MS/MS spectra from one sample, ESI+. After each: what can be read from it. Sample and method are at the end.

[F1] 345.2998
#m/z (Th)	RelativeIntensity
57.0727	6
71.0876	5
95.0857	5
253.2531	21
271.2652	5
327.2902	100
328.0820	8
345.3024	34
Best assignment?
Tentatively the lipid MG 17:0 (C20H40O4, [M+H]+). Eluted at 185 s.
Peak assignments: 345.3024 C20H41O4+ precursor | 327.2902 C20H39O3+ loss of H2O | 271.2652 C17H35O2+ loss of C3H6O2 | 253.2531 C17H33O+ loss of C3H8O3 | 95.0857 C7H11+

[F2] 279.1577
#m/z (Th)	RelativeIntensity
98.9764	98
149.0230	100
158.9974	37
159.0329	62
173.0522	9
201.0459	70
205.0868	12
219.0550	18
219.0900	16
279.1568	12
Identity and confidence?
Probably not a sample metabolite as such: calcium adduct ion, CaC10H27N2O4+. Eluted at 185 s.

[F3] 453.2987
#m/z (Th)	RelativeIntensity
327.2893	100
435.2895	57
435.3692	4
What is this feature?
Ion C22H46O7P+, likely [M+H]+ of C22H45O7P; structure open. Eluted at 190 s.
Peak assignments: 435.2895 C22H44O6P+ loss of H2O | 327.2893 C20H39O3+ loss of C2H7O4P
Possible structures for C22H45O7P [M+H]+ (probability): CCCCCCCCCCCCCCCCC(=O)OCC(O)COP(=O)(OC)OC (in silico) (0.15) | not listed (0.85)

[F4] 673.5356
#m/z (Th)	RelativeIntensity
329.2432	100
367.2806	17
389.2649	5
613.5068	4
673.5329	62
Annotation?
Candidate ion formulas, none certain: C37H73N2O8+ (score 0.15, explains 100%). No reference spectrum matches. Eluted at 189 s.

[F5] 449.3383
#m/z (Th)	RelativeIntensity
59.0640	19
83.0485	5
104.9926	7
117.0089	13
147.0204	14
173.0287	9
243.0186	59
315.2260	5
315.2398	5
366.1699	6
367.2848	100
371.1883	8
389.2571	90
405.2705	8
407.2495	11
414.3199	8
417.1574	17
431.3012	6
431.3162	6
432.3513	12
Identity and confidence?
Best ion formula, uncertain: C26H45N2O4+. This ion alone may not settle the call. Eluted at 183 s.
Peak assignments: 389.2571 C23H35NO4+• | 367.2848 C22H39O4+ loss of C4H6N2 | 83.0485 C5H7O+

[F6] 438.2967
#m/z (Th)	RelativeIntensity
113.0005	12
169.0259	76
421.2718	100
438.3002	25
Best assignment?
Neutral losses: NH3 to 421.2718. Candidate ion formulas, none certain: C21H45NO6P+ (score 0.43, explains 92%). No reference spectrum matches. Eluted at 198 s.

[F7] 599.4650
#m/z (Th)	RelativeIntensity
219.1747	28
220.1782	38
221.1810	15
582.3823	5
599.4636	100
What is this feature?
Best ion formula, uncertain: C36H64NaO5+. This ion alone may not settle the call. Eluted at 188 s.

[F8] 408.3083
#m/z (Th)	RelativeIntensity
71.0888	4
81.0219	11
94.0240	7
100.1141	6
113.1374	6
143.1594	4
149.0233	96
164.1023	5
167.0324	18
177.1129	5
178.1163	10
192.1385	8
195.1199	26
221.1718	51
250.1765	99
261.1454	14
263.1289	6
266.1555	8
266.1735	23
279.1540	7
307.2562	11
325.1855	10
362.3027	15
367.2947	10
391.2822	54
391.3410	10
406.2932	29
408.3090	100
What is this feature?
Best ion formula, uncertain: C22H43NNaO4+. This ion alone may not settle the call. Eluted at 183 s.

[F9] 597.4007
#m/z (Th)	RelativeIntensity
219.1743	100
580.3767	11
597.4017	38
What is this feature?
Neutral losses: NH3 to 580.3767. Candidate ion formulas, none certain: C34H53N4O5+ (score 0.26, explains 100%). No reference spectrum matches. Eluted at 191 s.

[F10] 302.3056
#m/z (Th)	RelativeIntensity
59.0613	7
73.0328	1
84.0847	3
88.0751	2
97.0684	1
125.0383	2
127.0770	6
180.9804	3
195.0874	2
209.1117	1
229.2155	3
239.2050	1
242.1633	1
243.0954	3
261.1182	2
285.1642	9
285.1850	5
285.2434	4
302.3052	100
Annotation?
Best ion formula, uncertain: C18H40NO2+. Eluted at 185 s.

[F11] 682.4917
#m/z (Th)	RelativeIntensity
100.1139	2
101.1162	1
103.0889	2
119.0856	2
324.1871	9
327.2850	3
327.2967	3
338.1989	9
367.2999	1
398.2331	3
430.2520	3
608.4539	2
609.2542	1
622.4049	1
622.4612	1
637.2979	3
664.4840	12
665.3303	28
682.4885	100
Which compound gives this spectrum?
Neutral losses: H2O to 664.4840. Fragments with one fitting formula: 119.0856 C9H11+. No confident formula. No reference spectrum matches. Eluted at 191 s.

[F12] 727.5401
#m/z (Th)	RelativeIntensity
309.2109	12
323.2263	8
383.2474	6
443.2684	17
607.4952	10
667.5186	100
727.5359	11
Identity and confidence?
Neutral losses: C2H4O2 to 667.5186. Candidate ion formulas, none certain: C40H76N2O7P+ (score 0.39, explains 100%). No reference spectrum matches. Eluted at 189 s.

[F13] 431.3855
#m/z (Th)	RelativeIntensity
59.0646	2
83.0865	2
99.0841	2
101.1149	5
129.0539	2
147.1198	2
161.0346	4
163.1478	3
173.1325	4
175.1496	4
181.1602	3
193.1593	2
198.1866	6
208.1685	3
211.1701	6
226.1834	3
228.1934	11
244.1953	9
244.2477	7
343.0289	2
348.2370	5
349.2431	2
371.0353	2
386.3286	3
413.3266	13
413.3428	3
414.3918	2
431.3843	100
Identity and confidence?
Neutral losses: C2H7N to 386.3286. Fragments with one fitting formula: 173.1325 C13H17+, 163.1478 C12H19+, 83.0865 C6H11+. No confident formula. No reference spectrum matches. Eluted at 198 s.

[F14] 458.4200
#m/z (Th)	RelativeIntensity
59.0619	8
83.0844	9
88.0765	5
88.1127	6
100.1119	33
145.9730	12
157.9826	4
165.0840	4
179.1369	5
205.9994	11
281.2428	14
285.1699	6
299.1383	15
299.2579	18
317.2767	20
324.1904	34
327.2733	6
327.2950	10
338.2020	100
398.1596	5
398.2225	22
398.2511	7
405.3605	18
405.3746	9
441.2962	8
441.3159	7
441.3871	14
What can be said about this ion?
Fragments with one fitting formula: 100.1119 C6H14N+, 88.1127 C5H14N+. No confident formula. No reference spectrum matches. Eluted at 183 s.

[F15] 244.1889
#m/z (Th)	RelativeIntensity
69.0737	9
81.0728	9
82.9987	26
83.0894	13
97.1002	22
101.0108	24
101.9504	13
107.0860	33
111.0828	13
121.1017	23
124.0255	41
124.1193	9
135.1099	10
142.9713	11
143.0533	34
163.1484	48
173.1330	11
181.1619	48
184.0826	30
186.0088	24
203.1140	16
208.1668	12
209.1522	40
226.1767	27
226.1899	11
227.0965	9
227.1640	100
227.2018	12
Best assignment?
Neutral losses: H2O + NH3 to 209.1522, 2 H2O to 208.1668. No confident formula. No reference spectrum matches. Eluted at 197 s.

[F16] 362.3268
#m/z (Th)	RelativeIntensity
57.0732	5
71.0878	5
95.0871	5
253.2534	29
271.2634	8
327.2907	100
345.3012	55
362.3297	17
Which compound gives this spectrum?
Probably MG 17:0, C20H40O4, as [M+NH4]+. Eluted at 186 s.
Peak assignments: 362.3297 C20H44NO4+ precursor | 345.3012 C20H41O4+ loss of NH3 | 327.2907 C20H39O3+ loss of H2O + NH3 | 271.2634 C17H35O2+ loss of C3H9NO2 | 253.2534 C17H33O+ loss of C3H11NO3

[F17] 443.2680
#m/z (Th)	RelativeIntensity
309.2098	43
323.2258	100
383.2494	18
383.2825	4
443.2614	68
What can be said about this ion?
Candidate ion formulas, none certain: C20H45O6P2+ (score 0.10, explains 96%). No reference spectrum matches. Eluted at 188 s.

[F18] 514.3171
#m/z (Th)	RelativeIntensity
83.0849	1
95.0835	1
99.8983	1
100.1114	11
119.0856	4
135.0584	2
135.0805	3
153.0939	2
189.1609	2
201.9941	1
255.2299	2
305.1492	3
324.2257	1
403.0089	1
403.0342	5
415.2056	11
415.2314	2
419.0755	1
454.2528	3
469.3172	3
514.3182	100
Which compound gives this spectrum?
Fragments with one fitting formula: 119.0856 C9H11+, 100.1114 C6H14N+, 83.0849 C6H11+. No confident formula. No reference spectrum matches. Eluted at 186 s.

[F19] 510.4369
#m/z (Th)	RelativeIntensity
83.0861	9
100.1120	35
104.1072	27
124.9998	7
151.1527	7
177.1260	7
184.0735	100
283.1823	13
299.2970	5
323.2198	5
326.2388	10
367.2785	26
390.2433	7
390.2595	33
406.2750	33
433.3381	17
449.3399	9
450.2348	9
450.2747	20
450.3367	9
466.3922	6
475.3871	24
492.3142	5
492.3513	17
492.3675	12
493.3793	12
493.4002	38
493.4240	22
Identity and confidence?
Fragments with one fitting formula: 104.1072 C5H14NO+, 100.1120 C6H14N+, 83.0861 C6H11+. Possible markers: 104.1072 (choline). No confident formula. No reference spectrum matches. Eluted at 183 s.

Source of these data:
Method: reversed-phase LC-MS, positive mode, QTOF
Run type: pooled QC
Data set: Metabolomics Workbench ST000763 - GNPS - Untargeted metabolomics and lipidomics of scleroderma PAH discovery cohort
